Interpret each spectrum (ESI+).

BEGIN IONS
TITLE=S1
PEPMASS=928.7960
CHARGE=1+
67.0551 44 C5H7+
69.0707 27 C5H9+
79.0550 25 C6H7+
81.0706 60 C6H9+
83.0863 20 C6H11+
93.0705 34 C7H9+
95.0862 50 C7H11+
102.1284 15
107.0861 22 C8H11+
109.1016 23 C8H13+
121.1016 26 C9H13+
135.1171 21 C10H15+
261.2214 28 C18H29O+
597.4885 40 C39H65O4+
599.5036 23 C39H67O4+
601.5189 24 C39H69O4+
879.7443 100 C57H99O6+ (loss of CH7NO)
880.7461 33
END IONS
Ion formula probably C58H106NO7+. Confidence 0.59. Observed at 12.3 min.

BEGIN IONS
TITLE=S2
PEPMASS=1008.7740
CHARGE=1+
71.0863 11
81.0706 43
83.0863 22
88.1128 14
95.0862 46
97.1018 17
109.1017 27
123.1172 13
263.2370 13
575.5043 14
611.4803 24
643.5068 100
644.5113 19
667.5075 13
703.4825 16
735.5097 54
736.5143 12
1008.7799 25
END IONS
Small ions: 123.1172 C9H15+, 109.1017 C8H13+, 97.1018 C7H13+, 95.0862 C7H11+, 88.1128 C5H14N+, 83.0863 C6H11+, 81.0706 C6H9+, 71.0863 C5H11+. Observed at 12.3 min.

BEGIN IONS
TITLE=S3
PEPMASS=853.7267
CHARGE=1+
67.0550 38 C5H7+
69.0707 24 C5H9+
71.0864 21 C5H11+
74.0972 64
79.0550 18 C6H7+
81.0706 50 C6H9+
83.0862 18 C6H11+
93.0705 25 C7H9+
95.0861 51 C7H11+
105.0706 16 C8H9+
107.0861 15 C8H11+
109.1016 25 C8H13+
119.0859 19 C9H11+
121.1014 16 C9H13+
145.1013 14 C11H13+
597.4882 26 C37H66NaO4+
599.5040 15
853.7281 100 C53H98NaO6+ (precursor)
END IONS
Ion formula probably C53H98NaO6+. A better scan would help confirm this. Confidence 0.86. Observed at 12.3 min.

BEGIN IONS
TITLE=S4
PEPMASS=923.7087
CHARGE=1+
67.0551 12 C5H7+
69.0708 6 C5H9+
74.0972 34
79.0550 8 C6H7+
81.0707 16 C6H9+
83.0862 5 C6H11+
88.1127 5
91.0548 5 C7H7+
93.0705 8 C7H9+
95.0861 14 C7H11+
102.1284 7
107.0861 5 C8H11+
109.1018 8 C8H13+
121.1015 5 C9H13+
577.5201 10
589.4825 5
615.4978 4
923.7114 100 C59H96NaO6+ (precursor)
END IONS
Ion formula probably C59H96NaO6+. Confidence 0.61. Observed at 12.3 min.

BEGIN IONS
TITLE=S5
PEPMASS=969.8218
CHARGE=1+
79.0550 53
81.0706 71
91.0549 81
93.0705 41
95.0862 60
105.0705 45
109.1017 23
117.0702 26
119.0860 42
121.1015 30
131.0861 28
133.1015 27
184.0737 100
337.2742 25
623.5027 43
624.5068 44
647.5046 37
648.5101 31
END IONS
Small ions: 133.1015 C10H13+, 131.0861 C10H11+, 121.1015 C9H13+, 119.0860 C9H11+, 117.0702 C9H9+, 109.1017 C8H13+, 105.0705 C8H9+, 95.0862 C7H11+, 93.0705 C7H9+, 91.0549 C7H7+, 81.0706 C6H9+, 79.0550 C6H7+. Observed at 12.3 min.

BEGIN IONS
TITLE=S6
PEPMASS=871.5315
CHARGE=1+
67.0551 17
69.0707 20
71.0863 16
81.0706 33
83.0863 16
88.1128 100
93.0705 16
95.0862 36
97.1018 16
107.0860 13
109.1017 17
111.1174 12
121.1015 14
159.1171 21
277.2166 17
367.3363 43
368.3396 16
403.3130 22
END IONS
Small ions: 159.1171 C12H15+, 121.1015 C9H13+, 111.1174 C8H15+, 109.1017 C8H13+, 107.0860 C8H11+, 97.1018 C7H13+, 95.0862 C7H11+, 93.0705 C7H9+, 88.1128 C5H14N+, 83.0863 C6H11+, 81.0706 C6H9+, 71.0863 C5H11+, 69.0707 C5H9+, 67.0551 C5H7+. Observed at 12.3 min.

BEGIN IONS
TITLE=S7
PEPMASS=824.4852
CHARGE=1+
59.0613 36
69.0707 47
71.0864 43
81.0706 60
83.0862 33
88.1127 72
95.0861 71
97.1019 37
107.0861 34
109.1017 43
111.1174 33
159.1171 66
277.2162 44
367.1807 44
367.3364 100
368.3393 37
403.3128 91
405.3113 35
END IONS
Small ions: 159.1171 C12H15+, 111.1174 C8H15+, 109.1017 C8H13+, 107.0861 C8H11+, 97.1019 C7H13+, 95.0861 C7H11+, 88.1127 C5H14N+, 83.0862 C6H11+, 81.0706 C6H9+, 71.0864 C5H11+, 69.0707 C5H9+, 59.0613 C2H7N2+. Observed at 12.3 min.

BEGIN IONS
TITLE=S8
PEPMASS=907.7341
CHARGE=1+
67.0550 8 C5H7+
69.0708 3 C5H9+
71.0864 2 C5H11+
79.0550 2 C6H7+
81.0706 10 C6H9+
88.1128 4
93.0708 3 C7H9+
95.0863 6 C7H11+
97.1017 2 C7H13+
102.1283 6
107.0864 4 C8H11+
109.1020 5 C8H13+
301.2143 3 C18H30NaO2+
333.2423 5
597.4892 2
651.5010 7 C40H68NaO5+
653.5123 2
907.7364 100 C56H100NaO7+ (precursor)
END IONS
Ion formula probably C56H100NaO7+. Observed at 12.3 min.

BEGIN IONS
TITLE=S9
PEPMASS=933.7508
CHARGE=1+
67.0550 10 C5H7+
69.0707 4 C5H9+
74.0971 5
79.0550 4 C6H7+
81.0706 11 C6H9+
83.0863 5 C6H11+
88.1127 37
93.0709 3 C7H9+
95.0861 10 C7H11+
121.1017 4 C9H13+
135.1175 3 C10H15+
301.2160 3
333.2415 4 C19H34NaO3+
601.5215 3
651.4947 6 C40H68NaO5+
653.5107 7 C40H70NaO5+
661.4382 4
933.7516 100 C58H102NaO7+ (precursor)
END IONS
Ion formula probably C58H102NaO7+. Confidence 0.74. Observed at 12.3 min.

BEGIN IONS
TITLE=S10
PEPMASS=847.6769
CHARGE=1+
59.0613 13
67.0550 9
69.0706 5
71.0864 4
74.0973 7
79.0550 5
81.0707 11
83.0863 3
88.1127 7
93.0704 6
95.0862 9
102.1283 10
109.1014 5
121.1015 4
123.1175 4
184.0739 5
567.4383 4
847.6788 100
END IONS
Small ions: 123.1175 C9H15+, 121.1015 C9H13+, 109.1014 C8H13+, 102.1283 C6H16N+, 95.0862 C7H11+, 93.0704 C7H9+, 88.1127 C5H14N+, 83.0863 C6H11+, 81.0707 C6H9+, 79.0550 C6H7+, 74.0973 C4H12N+, 71.0864 C5H11+, 69.0706 C5H9+, 67.0550 C5H7+, 59.0613 C2H7N2+. Observed at 12.3 min.

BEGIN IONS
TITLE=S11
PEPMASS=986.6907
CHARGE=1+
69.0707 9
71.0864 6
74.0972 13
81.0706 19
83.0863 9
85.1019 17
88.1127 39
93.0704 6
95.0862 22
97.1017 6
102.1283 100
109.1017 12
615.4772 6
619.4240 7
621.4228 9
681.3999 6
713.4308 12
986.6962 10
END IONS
Small ions: 109.1017 C8H13+, 102.1283 C6H16N+, 97.1017 C7H13+, 95.0862 C7H11+, 93.0704 C7H9+, 88.1127 C5H14N+, 85.1019 C6H13+, 83.0863 C6H11+, 81.0706 C6H9+, 74.0972 C4H12N+, 71.0864 C5H11+, 69.0707 C5H9+. Observed at 12.3 min.

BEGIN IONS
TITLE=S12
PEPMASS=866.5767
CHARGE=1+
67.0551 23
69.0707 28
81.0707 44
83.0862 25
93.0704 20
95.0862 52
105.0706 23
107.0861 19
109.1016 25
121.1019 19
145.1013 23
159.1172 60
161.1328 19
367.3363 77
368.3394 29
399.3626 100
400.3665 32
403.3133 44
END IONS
Small ions: 161.1328 C12H17+, 159.1172 C12H15+, 145.1013 C11H13+, 121.1019 C9H13+, 109.1016 C8H13+, 107.0861 C8H11+, 105.0706 C8H9+, 95.0862 C7H11+, 93.0704 C7H9+, 83.0862 C6H11+, 81.0707 C6H9+, 69.0707 C5H9+, 67.0551 C5H7+. Observed at 12.3 min.

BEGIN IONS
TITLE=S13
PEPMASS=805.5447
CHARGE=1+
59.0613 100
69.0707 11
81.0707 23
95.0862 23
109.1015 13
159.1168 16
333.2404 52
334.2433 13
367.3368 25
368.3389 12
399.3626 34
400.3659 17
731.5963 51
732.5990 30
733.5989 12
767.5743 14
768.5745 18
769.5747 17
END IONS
Neutral losses: HCl to 769.5747. Small ions: 159.1168 C12H15+, 109.1015 C8H13+, 95.0862 C7H11+, 81.0707 C6H9+, 69.0707 C5H9+, 59.0613 C2H7N2+. Observed at 12.3 min.

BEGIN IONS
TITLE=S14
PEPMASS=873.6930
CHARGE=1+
67.0551 14 C5H7+
69.0707 14 C5H9+
81.0706 24 C6H9+
83.0864 10 C6H11+
88.1127 22
93.0706 9 C7H9+
95.0862 23 C7H11+
107.0860 11 C8H11+
109.1019 10 C8H13+
121.1016 8 C9H13+
159.1169 11 C12H15+
277.2163 8
367.3366 19
368.3399 11
399.3631 8
403.3128 7
405.3102 9
873.6947 100 C55H94NaO6+ (precursor)
END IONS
Ion formula probably C55H94NaO6+. Observed at 12.3 min.

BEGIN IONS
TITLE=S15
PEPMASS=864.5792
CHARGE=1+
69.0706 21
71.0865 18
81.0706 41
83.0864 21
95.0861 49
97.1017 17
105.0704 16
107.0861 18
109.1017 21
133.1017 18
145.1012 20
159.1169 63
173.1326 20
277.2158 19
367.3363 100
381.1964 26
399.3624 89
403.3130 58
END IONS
Small ions: 173.1326 C13H17+, 159.1169 C12H15+, 145.1012 C11H13+, 133.1017 C10H13+, 109.1017 C8H13+, 107.0861 C8H11+, 105.0704 C8H9+, 97.1017 C7H13+, 95.0861 C7H11+, 83.0864 C6H11+, 81.0706 C6H9+, 71.0865 C5H11+, 69.0706 C5H9+. Observed at 12.3 min.

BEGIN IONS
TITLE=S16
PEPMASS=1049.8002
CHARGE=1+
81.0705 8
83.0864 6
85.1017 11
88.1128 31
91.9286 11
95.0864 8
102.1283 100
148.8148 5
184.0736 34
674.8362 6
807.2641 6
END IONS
Small ions: 102.1283 C6H16N+, 95.0864 C7H11+, 88.1128 C5H14N+, 85.1017 C6H13+, 83.0864 C6H11+, 81.0705 C6H9+. Observed at 12.3 min.

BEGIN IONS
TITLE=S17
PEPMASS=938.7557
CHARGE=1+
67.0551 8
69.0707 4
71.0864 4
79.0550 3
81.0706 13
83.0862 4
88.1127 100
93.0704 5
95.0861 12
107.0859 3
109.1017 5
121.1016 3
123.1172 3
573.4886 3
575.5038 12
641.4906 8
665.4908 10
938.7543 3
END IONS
Small ions: 109.1017 C8H13+, 95.0861 C7H11+, 88.1127 C5H14N+, 81.0706 C6H9+, 67.0551 C5H7+. Observed at 12.3 min.

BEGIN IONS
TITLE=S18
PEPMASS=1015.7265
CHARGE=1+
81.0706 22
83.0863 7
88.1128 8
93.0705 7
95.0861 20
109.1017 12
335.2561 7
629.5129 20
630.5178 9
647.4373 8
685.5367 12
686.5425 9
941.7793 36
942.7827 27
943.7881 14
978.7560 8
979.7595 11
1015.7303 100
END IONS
Small ions: 109.1017 C8H13+, 95.0861 C7H11+, 93.0705 C7H9+, 88.1128 C5H14N+, 83.0863 C6H11+, 81.0706 C6H9+. Observed at 12.3 min.

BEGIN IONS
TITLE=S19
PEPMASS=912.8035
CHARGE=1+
67.0551 16 C5H7+
69.0707 9 C5H9+
79.0550 5 C6H7+
81.0706 22 C6H9+
83.0862 7 C6H11+
88.1127 100
93.0706 7 C7H9+
95.0862 19 C7H11+
97.1018 5 C7H13+
107.0862 5 C8H11+
109.1018 11 C8H13+
119.0857 3
121.1014 7 C9H13+
123.1172 4 C9H15+
135.1171 4 C10H15+
149.1326 3
601.5194 60 C39H69O4+
602.5225 15
END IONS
Ion formula probably C58H106NO6+. Confidence 0.85. Observed at 12.3 min.

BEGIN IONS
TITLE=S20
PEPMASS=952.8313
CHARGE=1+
74.0972 71
75.1005 6
81.0707 3
85.1019 16 C6H13+
102.1283 100
103.1318 3
END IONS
Ion formula probably C61H110NO6+. Confidence 0.69. Observed at 12.3 min.

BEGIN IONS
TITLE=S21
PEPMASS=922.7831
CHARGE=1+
67.0550 23 C5H7+
69.0708 15 C5H9+
71.0611 24
74.0972 21
79.0554 10 C6H7+
81.0705 22 C6H9+
83.0865 18 C6H11+
88.1131 11
91.9288 38
93.0704 10 C7H9+
95.0861 41 C7H11+
102.1283 16
107.0866 14 C8H11+
109.1017 19 C8H13+
317.2083 11
337.7537 11
356.3248 11
922.7718 100
END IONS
Ion formula probably C59H104NO6+. A better scan would help confirm this. Confidence 0.79. Observed at 12.3 min.

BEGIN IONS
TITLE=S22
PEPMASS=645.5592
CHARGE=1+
69.0707 12 C5H9+
81.0706 28 C6H9+
93.0706 14 C7H9+
95.0861 32 C7H11+
105.0704 13 C8H9+
107.0861 14 C8H11+
109.1017 24 C8H13+
119.0859 12 C9H11+
121.1014 18 C9H13+
133.1017 12 C10H13+
135.1171 26 C10H15+
147.1170 33 C11H15+
149.1328 16 C11H17+
161.1326 29 C12H17+
277.2169 15 C18H29O2+
369.3519 100 C27H45+
370.3556 15
645.5608 19 C45H73O2+ (precursor)
END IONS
Tentatively the lipid CE 18:4 (C45H72O2, [M+H]+). A better scan would help confirm this. Confidence 0.69. Observed at 12.3 min.

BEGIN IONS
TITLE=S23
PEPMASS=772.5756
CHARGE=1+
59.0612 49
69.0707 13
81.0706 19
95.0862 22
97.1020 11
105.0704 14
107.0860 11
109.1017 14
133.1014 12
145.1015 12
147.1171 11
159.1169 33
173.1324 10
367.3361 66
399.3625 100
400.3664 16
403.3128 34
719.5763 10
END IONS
Small ions: 159.1169 C12H15+, 147.1171 C11H15+, 145.1015 C11H13+, 133.1014 C10H13+, 109.1017 C8H13+, 107.0860 C8H11+, 105.0704 C8H9+, 97.1020 C7H13+, 95.0862 C7H11+, 81.0706 C6H9+, 69.0707 C5H9+, 59.0612 C2H7N2+. Observed at 12.3 min.

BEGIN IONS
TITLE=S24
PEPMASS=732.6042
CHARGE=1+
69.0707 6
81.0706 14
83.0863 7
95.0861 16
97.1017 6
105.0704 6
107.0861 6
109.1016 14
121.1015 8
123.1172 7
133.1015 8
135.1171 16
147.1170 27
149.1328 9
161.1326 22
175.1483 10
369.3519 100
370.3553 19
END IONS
Small ions: 161.1326 C12H17+, 149.1328 C11H17+, 147.1170 C11H15+, 135.1171 C10H15+, 133.1015 C10H13+, 123.1172 C9H15+, 121.1015 C9H13+, 109.1016 C8H13+, 107.0861 C8H11+, 105.0704 C8H9+, 97.1017 C7H13+, 95.0861 C7H11+, 83.0863 C6H11+, 81.0706 C6H9+, 69.0707 C5H9+. Observed at 12.4 min.

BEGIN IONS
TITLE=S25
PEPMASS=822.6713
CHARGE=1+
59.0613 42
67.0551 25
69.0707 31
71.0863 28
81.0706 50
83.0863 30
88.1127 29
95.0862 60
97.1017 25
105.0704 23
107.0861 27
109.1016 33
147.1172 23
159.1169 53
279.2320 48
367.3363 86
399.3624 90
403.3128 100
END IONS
Small ions: 159.1169 C12H15+, 147.1172 C11H15+, 109.1016 C8H13+, 107.0861 C8H11+, 105.0704 C8H9+, 97.1017 C7H13+, 95.0862 C7H11+, 88.1127 C5H14N+, 83.0863 C6H11+, 81.0706 C6H9+, 71.0863 C5H11+, 69.0707 C5H9+, 67.0551 C5H7+, 59.0613 C2H7N2+. Observed at 12.4 min.

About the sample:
Run type: pooled QC
Data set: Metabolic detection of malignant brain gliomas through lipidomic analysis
Tags: Malignant brain gliomas, Lipidomics
Repository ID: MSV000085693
